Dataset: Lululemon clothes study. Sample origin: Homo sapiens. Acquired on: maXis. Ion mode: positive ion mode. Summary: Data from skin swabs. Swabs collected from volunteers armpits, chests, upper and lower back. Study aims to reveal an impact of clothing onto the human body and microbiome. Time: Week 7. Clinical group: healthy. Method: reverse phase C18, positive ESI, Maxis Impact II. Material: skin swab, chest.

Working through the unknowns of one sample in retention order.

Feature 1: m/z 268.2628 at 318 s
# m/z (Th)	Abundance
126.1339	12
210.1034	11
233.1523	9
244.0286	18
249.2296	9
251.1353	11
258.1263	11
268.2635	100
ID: Tentative composition C17H34NO+. A better scan would help confirm this.

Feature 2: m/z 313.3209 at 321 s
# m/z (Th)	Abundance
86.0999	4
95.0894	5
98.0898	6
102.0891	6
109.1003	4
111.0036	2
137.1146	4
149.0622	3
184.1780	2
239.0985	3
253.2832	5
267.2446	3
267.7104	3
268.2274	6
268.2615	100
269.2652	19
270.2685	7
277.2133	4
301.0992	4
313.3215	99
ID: Tentative composition C19H41N2O+. A better scan would help confirm this.
Peak assignments: m/z 109.1003 C8H13+; m/z 268.2615 C17H34NO+; m/z 313.3215 C19H41N2O+ (precursor)

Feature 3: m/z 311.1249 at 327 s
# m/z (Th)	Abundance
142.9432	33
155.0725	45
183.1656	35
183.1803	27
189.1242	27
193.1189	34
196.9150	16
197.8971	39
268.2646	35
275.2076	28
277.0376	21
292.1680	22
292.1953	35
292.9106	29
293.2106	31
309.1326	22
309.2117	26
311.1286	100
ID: Tentative composition C19H19O4+. The call may need more than this one scan. Some main peaks are unassigned, so the spectrum may be mixed.

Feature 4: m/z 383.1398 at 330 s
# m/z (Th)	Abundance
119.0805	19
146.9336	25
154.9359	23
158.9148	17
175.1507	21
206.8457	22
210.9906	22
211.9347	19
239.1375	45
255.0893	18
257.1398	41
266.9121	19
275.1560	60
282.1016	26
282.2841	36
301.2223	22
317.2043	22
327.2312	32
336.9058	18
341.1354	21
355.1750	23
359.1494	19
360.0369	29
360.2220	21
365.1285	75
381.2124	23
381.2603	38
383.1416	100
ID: Precursor loses H2O to 365.1285. Formula candidates: C21H23N2O3S+, score 0.09.

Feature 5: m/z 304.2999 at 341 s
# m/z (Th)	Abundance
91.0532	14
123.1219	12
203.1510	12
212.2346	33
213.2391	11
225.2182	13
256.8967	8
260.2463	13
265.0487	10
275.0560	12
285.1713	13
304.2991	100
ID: The ion is C21H38N+.

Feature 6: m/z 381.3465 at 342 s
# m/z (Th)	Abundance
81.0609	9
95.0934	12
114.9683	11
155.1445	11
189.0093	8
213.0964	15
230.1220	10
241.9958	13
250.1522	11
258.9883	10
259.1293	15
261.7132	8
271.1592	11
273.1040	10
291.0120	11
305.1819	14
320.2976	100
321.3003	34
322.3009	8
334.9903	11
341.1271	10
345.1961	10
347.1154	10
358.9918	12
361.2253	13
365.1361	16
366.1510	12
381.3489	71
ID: Tentative composition C23H45N2O2+. A better scan would help confirm this.

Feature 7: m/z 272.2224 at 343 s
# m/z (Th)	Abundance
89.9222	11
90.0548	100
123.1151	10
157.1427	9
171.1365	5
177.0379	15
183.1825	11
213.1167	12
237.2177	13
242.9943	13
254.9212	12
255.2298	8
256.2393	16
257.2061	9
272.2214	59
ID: Tentative composition C15H30NO3+.
Ranked candidates for C15H29NO3 [M+H]+: N-Dodecanoyl-N-methylglycine, CCCCCCCCCCCC(=O)N(C)CC(=O)O 0.30; not listed 0.70
Peak assignments: m/z 90.0548 C3H8NO2+; m/z 123.1151 C9H15+; m/z 171.1365 C10H19O2+; m/z 272.2214 C15H30NO3+ (precursor)

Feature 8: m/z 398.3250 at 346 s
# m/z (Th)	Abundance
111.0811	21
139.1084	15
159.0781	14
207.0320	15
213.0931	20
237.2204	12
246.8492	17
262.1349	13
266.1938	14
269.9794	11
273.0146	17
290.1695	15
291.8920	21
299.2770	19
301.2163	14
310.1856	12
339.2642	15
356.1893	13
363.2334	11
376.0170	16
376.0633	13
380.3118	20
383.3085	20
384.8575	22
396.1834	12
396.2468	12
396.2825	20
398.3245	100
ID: Tentative composition C23H44NO4+. A better scan would help confirm this. Some main peaks are unassigned, so the spectrum may be mixed.

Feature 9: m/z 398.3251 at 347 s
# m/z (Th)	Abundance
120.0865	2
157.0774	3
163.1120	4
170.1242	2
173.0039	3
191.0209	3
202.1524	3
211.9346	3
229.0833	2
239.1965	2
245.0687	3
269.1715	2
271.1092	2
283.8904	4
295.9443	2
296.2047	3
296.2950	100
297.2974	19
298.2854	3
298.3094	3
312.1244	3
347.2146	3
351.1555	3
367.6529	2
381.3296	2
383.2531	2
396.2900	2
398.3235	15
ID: Tentative composition C23H44NO4+. A better scan would help confirm this.
Peak assignments: m/z 163.1120 C11H15O+; m/z 296.2950 C19H38NO+; m/z 398.3235 C23H44NO4+ (precursor)

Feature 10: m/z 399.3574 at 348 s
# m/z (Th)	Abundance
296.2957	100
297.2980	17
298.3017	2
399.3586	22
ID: Likely pendecamaine, CCCCCCCCCCCCCCCC(=O)NCCC[N+](C)(C)CC(=O)[O-] or a close isomer (C23H46N2O3, [M+H]+).
Ranked candidates for C23H46N2O3 [M+H]+: pendecamaine, CCCCCCCCCCCCCCCC(=O)NCCC[N+](C)(C)CC(=O)[O-] 0.80; not listed 0.20
Peak assignments: m/z 296.2957 C19H38NO+; m/z 399.3586 C23H47N2O3+ (precursor)

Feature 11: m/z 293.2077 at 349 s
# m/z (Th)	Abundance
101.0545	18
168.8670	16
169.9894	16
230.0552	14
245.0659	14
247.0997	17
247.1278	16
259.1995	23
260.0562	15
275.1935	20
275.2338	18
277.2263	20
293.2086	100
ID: Tentative composition C18H29O3+. A better scan would help confirm this. Some main peaks are unassigned, so the spectrum may be mixed.

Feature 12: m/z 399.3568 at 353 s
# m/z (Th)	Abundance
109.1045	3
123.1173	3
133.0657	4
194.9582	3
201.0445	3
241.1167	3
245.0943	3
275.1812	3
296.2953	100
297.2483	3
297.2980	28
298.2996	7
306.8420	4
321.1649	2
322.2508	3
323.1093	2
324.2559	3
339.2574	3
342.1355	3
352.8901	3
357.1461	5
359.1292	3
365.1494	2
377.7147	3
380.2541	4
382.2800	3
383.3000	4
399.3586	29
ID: Likely pendecamaine, CCCCCCCCCCCCCCCC(=O)NCCC[N+](C)(C)CC(=O)[O-] or a close isomer (C23H46N2O3, [M+H]+). A better scan would help confirm this.
Ranked candidates for C23H46N2O3 [M+H]+: pendecamaine, CCCCCCCCCCCCCCCC(=O)NCCC[N+](C)(C)CC(=O)[O-] 0.76; not listed 0.24
Peak assignments: m/z 133.0657 C9H9O+; m/z 296.2953 C19H38NO+; m/z 399.3586 C23H47N2O3+ (precursor)

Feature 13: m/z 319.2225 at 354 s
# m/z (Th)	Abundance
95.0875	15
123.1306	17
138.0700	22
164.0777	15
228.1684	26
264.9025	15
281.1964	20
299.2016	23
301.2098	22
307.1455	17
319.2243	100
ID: Tentative composition C20H31O3+. A better scan would help confirm this.

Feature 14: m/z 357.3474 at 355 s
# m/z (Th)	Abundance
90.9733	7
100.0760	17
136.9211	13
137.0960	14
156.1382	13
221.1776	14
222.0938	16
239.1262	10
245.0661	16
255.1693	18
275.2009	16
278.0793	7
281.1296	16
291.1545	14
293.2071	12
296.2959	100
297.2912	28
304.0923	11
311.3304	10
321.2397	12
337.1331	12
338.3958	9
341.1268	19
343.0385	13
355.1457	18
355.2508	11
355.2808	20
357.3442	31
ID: The ion is C21H45N2O2+. A better scan would help confirm this.

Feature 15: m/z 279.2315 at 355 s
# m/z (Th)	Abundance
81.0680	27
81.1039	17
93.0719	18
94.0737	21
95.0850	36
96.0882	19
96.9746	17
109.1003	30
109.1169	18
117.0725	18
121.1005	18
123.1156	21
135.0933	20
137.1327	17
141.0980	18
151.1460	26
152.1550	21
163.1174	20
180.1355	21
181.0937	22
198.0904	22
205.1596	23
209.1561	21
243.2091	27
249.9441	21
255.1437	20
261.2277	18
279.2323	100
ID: The ion is C18H31O2+. Some main peaks are unassigned, so the spectrum may be mixed.

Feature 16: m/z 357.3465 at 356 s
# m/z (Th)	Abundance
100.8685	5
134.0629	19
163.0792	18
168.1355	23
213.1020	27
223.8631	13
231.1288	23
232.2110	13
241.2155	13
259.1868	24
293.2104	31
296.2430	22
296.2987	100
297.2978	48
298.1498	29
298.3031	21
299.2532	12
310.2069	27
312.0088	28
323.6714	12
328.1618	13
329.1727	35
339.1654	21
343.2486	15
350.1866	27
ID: The ion is C21H45N2O2+. A better scan would help confirm this. Some main peaks are unassigned, so the spectrum may be mixed.

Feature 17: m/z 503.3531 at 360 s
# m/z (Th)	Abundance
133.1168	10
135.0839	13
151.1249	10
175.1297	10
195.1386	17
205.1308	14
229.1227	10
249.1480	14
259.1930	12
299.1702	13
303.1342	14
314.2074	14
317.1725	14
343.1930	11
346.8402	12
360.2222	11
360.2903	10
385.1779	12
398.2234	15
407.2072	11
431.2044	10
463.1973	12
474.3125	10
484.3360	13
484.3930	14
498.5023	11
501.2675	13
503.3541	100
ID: The ion is C25H52NaO8+. Another ion of the same compound would help confirm this.

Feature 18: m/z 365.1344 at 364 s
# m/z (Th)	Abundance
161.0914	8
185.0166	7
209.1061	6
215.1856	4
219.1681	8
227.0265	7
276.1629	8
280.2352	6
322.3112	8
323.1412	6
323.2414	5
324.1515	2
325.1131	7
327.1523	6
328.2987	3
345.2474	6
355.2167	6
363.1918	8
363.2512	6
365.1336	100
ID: The ion is C20H22NaO5+. Another ion of the same compound would help confirm this.

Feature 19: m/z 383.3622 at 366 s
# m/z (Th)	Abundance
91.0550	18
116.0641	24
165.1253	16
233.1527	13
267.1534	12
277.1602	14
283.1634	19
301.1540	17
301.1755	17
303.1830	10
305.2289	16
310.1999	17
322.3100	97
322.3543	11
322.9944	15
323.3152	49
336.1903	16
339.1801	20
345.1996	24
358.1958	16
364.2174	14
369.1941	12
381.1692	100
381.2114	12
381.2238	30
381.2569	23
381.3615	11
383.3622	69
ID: Tentative composition C23H47N2O2+. A better scan would help confirm this. Some main peaks are unassigned, so the spectrum may be mixed.
